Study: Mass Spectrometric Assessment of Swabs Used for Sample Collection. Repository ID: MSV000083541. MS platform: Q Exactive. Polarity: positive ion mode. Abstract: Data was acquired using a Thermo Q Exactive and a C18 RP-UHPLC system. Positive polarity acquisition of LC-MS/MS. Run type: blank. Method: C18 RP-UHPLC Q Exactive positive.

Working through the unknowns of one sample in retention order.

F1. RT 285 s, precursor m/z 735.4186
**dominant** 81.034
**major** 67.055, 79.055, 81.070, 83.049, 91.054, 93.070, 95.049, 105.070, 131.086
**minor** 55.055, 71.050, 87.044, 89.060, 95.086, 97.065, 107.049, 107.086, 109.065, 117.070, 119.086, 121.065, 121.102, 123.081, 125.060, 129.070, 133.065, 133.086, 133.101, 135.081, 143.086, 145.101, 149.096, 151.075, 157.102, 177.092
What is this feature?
Low-mass fragments fit 157.102 C12H13+, 149.096 C10H13O+, 145.101 C11H13+, 143.086 C11H11+, 135.081 C9H11O+, 131.086 C10H11+, 129.070 C10H9+, 125.060 C7H9O2+, 123.081 C8H11O+, 121.102 C9H13+, 121.065 C8H9O+, 119.086 C9H11+, 117.070 C9H9+, 109.065 C7H9O+, 107.086 C8H11+, 107.049 C7H7O+, 105.070 C8H9+, 97.065 C6H9O+, 95.086 C7H11+, 95.049 C6H7O+, 93.070 C7H9+, 91.054 C7H7+, 89.060 C4H9O2+, 87.044 C4H7O2+, 83.049 C5H7O+, 81.070 C6H9+, 81.034 C5H5O+, 79.055 C6H7+, 71.050 C4H7O+, 67.055 C5H7+, 55.055 C4H7+. Possible markers: 91.054 (benzyl or tropylium), 89.060 (polyethylene glycol unit). Candidate ion formulas, none certain: C36H63O15+ (score 0.14, explains 100%). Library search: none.

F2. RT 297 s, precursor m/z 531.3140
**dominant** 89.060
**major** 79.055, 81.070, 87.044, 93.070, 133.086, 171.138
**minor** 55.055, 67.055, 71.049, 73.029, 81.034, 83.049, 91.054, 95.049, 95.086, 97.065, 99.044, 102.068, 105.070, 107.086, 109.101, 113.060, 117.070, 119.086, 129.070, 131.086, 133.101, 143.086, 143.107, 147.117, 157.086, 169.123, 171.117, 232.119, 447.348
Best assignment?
Low-mass fragments fit 171.138 C10H19O2+, 171.117 C13H15+, 169.123 C10H17O2+, 157.086 C8H13O3+, 147.117 C11H15+, 143.107 C8H15O2+, 143.086 C11H11+, 131.086 C10H11+, 129.070 C10H9+, 119.086 C9H11+, 117.070 C9H9+, 113.060 C6H9O2+, 109.101 C8H13+, 107.086 C8H11+, 105.070 C8H9+, 99.044 C5H7O2+, 97.065 C6H9O+, 95.086 C7H11+, 95.049 C6H7O+, 93.070 C7H9+, 91.054 C7H7+, 89.060 C4H9O2+, 87.044 C4H7O2+, 83.049 C5H7O+, 81.070 C6H9+, 81.034 C5H5O+, 79.055 C6H7+, 73.029 C3H5O2+, 71.049 C4H7O+, 67.055 C5H7+, 55.055 C4H7+. Possible markers: 89.060 (polyethylene glycol unit). Candidate ion formulas, none certain: C27H47O10+ (score 0.12, explains 96%). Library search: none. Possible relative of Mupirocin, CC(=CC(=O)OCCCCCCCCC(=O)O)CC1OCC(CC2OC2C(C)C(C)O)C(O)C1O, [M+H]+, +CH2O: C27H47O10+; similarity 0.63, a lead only.

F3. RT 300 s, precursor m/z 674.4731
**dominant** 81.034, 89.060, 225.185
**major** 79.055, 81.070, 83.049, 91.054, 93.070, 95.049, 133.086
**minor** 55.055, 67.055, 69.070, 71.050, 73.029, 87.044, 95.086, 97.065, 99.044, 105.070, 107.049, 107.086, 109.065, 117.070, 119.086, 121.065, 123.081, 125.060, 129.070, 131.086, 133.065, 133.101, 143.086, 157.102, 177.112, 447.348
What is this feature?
Low-mass fragments fit 157.102 C12H13+, 143.086 C11H11+, 131.086 C10H11+, 129.070 C10H9+, 125.060 C7H9O2+, 123.081 C8H11O+, 121.065 C8H9O+, 119.086 C9H11+, 117.070 C9H9+, 109.065 C7H9O+, 107.086 C8H11+, 107.049 C7H7O+, 105.070 C8H9+, 99.044 C5H7O2+, 97.065 C6H9O+, 95.086 C7H11+, 95.049 C6H7O+, 93.070 C7H9+, 91.054 C7H7+, 89.060 C4H9O2+, 87.044 C4H7O2+, 83.049 C5H7O+, 81.070 C6H9+, 81.034 C5H5O+, 79.055 C6H7+, 73.029 C3H5O2+, 71.050 C4H7O+, 69.070 C5H9+, 67.055 C5H7+, 55.055 C4H7+. Possible markers: 91.054 (benzyl or tropylium), 89.060 (polyethylene glycol unit). Candidate ion formulas, none certain: C36H69NO8P+ (score 0.16, explains 100%). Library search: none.

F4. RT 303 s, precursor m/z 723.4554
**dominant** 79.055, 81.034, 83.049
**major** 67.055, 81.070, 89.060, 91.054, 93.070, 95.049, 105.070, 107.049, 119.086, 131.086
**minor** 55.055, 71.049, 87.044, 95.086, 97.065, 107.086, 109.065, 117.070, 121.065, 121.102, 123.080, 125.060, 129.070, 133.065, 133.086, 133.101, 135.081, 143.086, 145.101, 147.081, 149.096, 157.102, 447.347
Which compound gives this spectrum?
Low-mass fragments fit 157.102 C12H13+, 149.096 C10H13O+, 145.101 C11H13+, 143.086 C11H11+, 135.081 C9H11O+, 131.086 C10H11+, 129.070 C10H9+, 125.060 C7H9O2+, 123.080 C8H11O+, 121.102 C9H13+, 121.065 C8H9O+, 119.086 C9H11+, 117.070 C9H9+, 109.065 C7H9O+, 107.086 C8H11+, 107.049 C7H7O+, 105.070 C8H9+, 97.065 C6H9O+, 95.086 C7H11+, 95.049 C6H7O+, 93.070 C7H9+, 91.054 C7H7+, 89.060 C4H9O2+, 87.044 C4H7O2+, 83.049 C5H7O+, 81.070 C6H9+, 81.034 C5H5O+, 79.055 C6H7+, 71.049 C4H7O+, 67.055 C5H7+, 55.055 C4H7+. Possible markers: 91.054 (benzyl or tropylium), 89.060 (polyethylene glycol unit). Candidate ion formulas, none certain: C36H67O14+ (score 0.12, explains 100%). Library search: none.

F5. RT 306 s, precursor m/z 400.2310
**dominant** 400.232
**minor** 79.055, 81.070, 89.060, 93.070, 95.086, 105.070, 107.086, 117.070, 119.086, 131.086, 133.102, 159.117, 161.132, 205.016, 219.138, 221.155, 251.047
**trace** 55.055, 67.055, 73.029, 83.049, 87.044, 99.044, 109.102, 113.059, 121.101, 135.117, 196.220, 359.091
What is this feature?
Low-mass fragments fit 161.132 C12H17+, 159.117 C12H15+, 135.117 C10H15+, 131.086 C10H11+, 121.101 C9H13+, 119.086 C9H11+, 117.070 C9H9+, 109.102 C8H13+, 107.086 C8H11+, 105.070 C8H9+, 99.044 C5H7O2+, 95.086 C7H11+, 93.070 C7H9+, 89.060 C4H9O2+, 87.044 C4H7O2+, 83.049 C5H7O+, 81.070 C6H9+, 79.055 C6H7+, 73.029 C3H5O2+, 67.055 C5H7+, 55.055 C4H7+. Possible markers: 89.060 (polyethylene glycol unit). Candidate ion formulas, none certain: C24H34NO2S+ (score 0.23, explains 92%); C18H35NNaO7+ (score 0.09, explains 92%). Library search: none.

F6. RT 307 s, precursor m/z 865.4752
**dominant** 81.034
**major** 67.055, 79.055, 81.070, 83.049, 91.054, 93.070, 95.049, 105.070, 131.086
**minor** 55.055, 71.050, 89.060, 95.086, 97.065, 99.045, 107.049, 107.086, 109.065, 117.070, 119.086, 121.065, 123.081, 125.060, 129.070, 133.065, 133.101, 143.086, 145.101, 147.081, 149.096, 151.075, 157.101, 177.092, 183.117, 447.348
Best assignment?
Low-mass fragments fit 157.101 C12H13+, 149.096 C10H13O+, 145.101 C11H13+, 143.086 C11H11+, 131.086 C10H11+, 129.070 C10H9+, 125.060 C7H9O2+, 123.081 C8H11O+, 121.065 C8H9O+, 119.086 C9H11+, 117.070 C9H9+, 109.065 C7H9O+, 107.086 C8H11+, 107.049 C7H7O+, 105.070 C8H9+, 99.045 C5H7O2+, 97.065 C6H9O+, 95.086 C7H11+, 95.049 C6H7O+, 93.070 C7H9+, 91.054 C7H7+, 89.060 C4H9O2+, 83.049 C5H7O+, 81.070 C6H9+, 81.034 C5H5O+, 79.055 C6H7+, 71.050 C4H7O+, 67.055 C5H7+, 55.055 C4H7+. Possible markers: 91.054 (benzyl or tropylium), 89.060 (polyethylene glycol unit). No formula scored well. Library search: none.

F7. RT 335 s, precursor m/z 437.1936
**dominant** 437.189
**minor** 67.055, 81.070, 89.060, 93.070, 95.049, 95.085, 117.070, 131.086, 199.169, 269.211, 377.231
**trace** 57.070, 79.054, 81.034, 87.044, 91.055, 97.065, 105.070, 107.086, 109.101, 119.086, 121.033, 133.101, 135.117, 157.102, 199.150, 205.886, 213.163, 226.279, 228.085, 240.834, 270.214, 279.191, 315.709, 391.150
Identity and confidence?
Low-mass fragments fit 157.102 C12H13+, 135.117 C10H15+, 131.086 C10H11+, 119.086 C9H11+, 117.070 C9H9+, 109.101 C8H13+, 107.086 C8H11+, 105.070 C8H9+, 97.065 C6H9O+, 95.085 C7H11+, 93.070 C7H9+, 91.055 C7H7+, 89.060 C4H9O2+, 87.044 C4H7O2+, 81.070 C6H9+, 81.034 C5H5O+, 79.054 C6H7+, 67.055 C5H7+, 57.070 C4H9+. Possible markers: 91.055 (benzyl or tropylium), 89.060 (polyethylene glycol unit). No formula scored well. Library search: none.

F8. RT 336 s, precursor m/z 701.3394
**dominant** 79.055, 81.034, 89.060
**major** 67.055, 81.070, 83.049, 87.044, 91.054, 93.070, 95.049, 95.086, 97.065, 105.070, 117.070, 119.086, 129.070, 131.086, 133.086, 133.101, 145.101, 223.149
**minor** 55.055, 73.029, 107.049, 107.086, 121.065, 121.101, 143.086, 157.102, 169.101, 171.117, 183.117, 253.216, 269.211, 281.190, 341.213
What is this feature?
Low-mass fragments fit 171.117 C13H15+, 169.101 C13H13+, 157.102 C12H13+, 145.101 C11H13+, 143.086 C11H11+, 131.086 C10H11+, 129.070 C10H9+, 121.101 C9H13+, 121.065 C8H9O+, 119.086 C9H11+, 117.070 C9H9+, 107.086 C8H11+, 107.049 C7H7O+, 105.070 C8H9+, 97.065 C6H9O+, 95.086 C7H11+, 95.049 C6H7O+, 93.070 C7H9+, 91.054 C7H7+, 89.060 C4H9O2+, 87.044 C4H7O2+, 83.049 C5H7O+, 81.070 C6H9+, 81.034 C5H5O+, 79.055 C6H7+, 73.029 C3H5O2+, 67.055 C5H7+, 55.055 C4H7+. Possible markers: 91.054 (benzyl or tropylium), 89.060 (polyethylene glycol unit). Candidate ion formulas, none certain: C34H53O15+ (score 0.36, explains 100%). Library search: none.

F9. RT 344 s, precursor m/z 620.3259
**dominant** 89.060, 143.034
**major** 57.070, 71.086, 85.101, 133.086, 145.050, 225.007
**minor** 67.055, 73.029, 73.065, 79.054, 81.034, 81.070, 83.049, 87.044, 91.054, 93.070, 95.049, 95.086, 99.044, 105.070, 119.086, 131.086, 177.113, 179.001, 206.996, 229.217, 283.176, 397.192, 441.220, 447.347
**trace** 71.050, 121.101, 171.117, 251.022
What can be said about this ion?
Low-mass fragments fit 143.034 C6H7O4+, 131.086 C10H11+, 119.086 C9H11+, 105.070 C8H9+, 99.044 C5H7O2+, 95.086 C7H11+, 95.049 C6H7O+, 93.070 C7H9+, 91.054 C7H7+, 89.060 C4H9O2+, 87.044 C4H7O2+, 85.101 C6H13+, 83.049 C5H7O+, 81.070 C6H9+, 81.034 C5H5O+, 79.054 C6H7+, 73.065 C4H9O+, 73.029 C3H5O2+, 71.086 C5H11+, 67.055 C5H7+, 57.070 C4H9+. Possible markers: 89.060 (polyethylene glycol unit). No formula scored well. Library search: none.

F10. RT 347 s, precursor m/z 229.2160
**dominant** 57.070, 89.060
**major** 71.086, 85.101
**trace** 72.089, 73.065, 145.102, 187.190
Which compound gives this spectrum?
C14H29O2+; most likely C14H28O2 as [M+H]+. No structure assigned.
Assigned peaks: 57.070 C4H9+; 71.086 C5H11+; 73.065 C4H9O+; 85.101 C6H13+

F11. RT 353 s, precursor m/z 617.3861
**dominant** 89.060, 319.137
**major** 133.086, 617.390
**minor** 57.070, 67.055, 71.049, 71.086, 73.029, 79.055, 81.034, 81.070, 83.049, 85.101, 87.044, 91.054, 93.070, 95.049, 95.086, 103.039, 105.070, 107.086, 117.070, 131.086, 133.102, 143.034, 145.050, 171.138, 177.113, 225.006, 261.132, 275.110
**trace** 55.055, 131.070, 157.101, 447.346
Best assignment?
Low-mass fragments fit 131.086 C10H11+, 117.070 C9H9+, 107.086 C8H11+, 105.070 C8H9+, 103.039 C4H7O3+, 95.086 C7H11+, 95.049 C6H7O+, 93.070 C7H9+, 91.054 C7H7+, 89.060 C4H9O2+, 87.044 C4H7O2+, 85.101 C6H13+, 83.049 C5H7O+, 81.070 C6H9+, 81.034 C5H5O+, 79.055 C6H7+, 73.029 C3H5O2+, 71.086 C5H11+, 71.049 C4H7O+, 67.055 C5H7+, 57.070 C4H9+. Possible markers: 89.060 (polyethylene glycol unit). No formula scored well. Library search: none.

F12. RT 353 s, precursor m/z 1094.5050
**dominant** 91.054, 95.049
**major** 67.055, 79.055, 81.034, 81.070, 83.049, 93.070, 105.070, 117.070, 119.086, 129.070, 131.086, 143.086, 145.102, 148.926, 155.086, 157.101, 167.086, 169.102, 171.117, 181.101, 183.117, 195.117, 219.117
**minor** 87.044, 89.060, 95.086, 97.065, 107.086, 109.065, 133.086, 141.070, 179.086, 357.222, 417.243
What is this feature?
Low-mass fragments fit 171.117 C13H15+, 169.102 C13H13+, 157.101 C12H13+, 155.086 C12H11+, 145.102 C11H13+, 143.086 C11H11+, 141.070 C11H9+, 131.086 C10H11+, 129.070 C10H9+, 119.086 C9H11+, 117.070 C9H9+, 109.065 C7H9O+, 107.086 C8H11+, 105.070 C8H9+, 97.065 C6H9O+, 95.086 C7H11+, 95.049 C6H7O+, 93.070 C7H9+, 91.054 C7H7+, 89.060 C4H9O2+, 87.044 C4H7O2+, 83.049 C5H7O+, 81.070 C6H9+, 81.034 C5H5O+, 79.055 C6H7+, 67.055 C5H7+. Possible markers: 91.054 (benzyl or tropylium), 89.060 (polyethylene glycol unit). No formula scored well. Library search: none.

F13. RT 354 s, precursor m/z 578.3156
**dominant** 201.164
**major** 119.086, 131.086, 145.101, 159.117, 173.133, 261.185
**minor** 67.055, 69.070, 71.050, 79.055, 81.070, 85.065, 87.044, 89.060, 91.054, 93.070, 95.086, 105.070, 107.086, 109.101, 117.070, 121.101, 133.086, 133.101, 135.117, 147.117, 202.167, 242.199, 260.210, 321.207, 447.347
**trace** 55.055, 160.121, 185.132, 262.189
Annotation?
C27H48NO12+; most likely C27H44O12 as [M+NH4]+. No structure assigned.
Assigned peaks: 55.055 C4H7+; 67.055 C5H7+; 69.070 C5H9+; 71.050 C4H7O+; 79.055 C6H7+; 81.070 C6H9+; 85.065 C5H9O+; 87.044 C4H7O2+; 89.060 C4H9O2+; 91.054 C7H7+; 93.070 C7H9+; 95.086 C7H11+; 105.070 C8H9+; 107.086 C8H11+; 109.101 C8H13+; 117.070 C9H9+; 119.086 C9H11+; 121.101 C9H13+; 131.086 C10H11+; 135.117 C10H15+; 145.101 C11H13+; 147.117 C11H15+; 159.117 C12H15+; 173.133 C13H17+; 185.132 C14H17+; 201.164 C15H21+; 261.185 C17H25O2+; 321.207 C19H29O4+

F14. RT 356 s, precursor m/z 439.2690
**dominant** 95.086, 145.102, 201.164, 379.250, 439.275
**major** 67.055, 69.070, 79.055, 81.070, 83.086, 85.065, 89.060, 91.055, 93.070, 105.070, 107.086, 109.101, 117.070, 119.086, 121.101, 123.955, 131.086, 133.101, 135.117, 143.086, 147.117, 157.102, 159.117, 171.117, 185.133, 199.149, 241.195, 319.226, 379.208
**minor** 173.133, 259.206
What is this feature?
Neutral losses: C6H12O6 to 259.206. Candidate ion formulas, none certain: C24H39O7+ (score 0.83, explains 100%). If right, neutral C24H38O7, [M+H]+. Under C24H39O7+: main product ions: 379.250 C22H35O5+, 319.226 C20H31O3+, 259.206 C18H27O+, 241.195 C18H25+, 201.164 C15H21+, 199.149 C15H19+, 185.133 C14H17+, 173.133 C13H17+, 171.117 C13H15+, 159.117 C12H15+, 157.102 C12H13+, 147.117 C11H15+, 145.102 C11H13+, 143.086 C11H11+, 135.117 C10H15+, 131.086 C10H11+, 121.101 C9H13+, 119.086 C9H11+, 117.070 C9H9+, 109.101 C8H13+, 107.086 C8H11+, 105.070 C8H9+, 95.086 C7H11+, 93.070 C7H9+, 91.055 C7H7+, 85.065 C5H9O+, 83.086 C6H11+, 81.070 C6H9+, 79.055 C6H7+, 69.070 C5H9+, 67.055 C5H7+. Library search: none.

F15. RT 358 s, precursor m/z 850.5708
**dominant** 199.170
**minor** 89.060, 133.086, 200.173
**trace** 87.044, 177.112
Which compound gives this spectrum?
Tentatively CCCCCCCCCC(=O)OCCOCCOCCOCCOCCOCCOCCOCCOCCOCCOCCOCCOCCOCCOCCO (C40H80O17, [M+NH4]+). Likely class: Fatty Acyls.
Assigned peaks: 87.044 C4H7O2+; 89.060 C4H9O2+; 199.170 C12H23O2+
Chance of each structure for C40H80O17 [M+NH4]+: CCCCCCCCCC(=O)OCCOCCOCCOCCOCCOCCOCCOCCOCCOCCOCCOCCOCCOCCOCCO: 0.68; none of these: 0.32
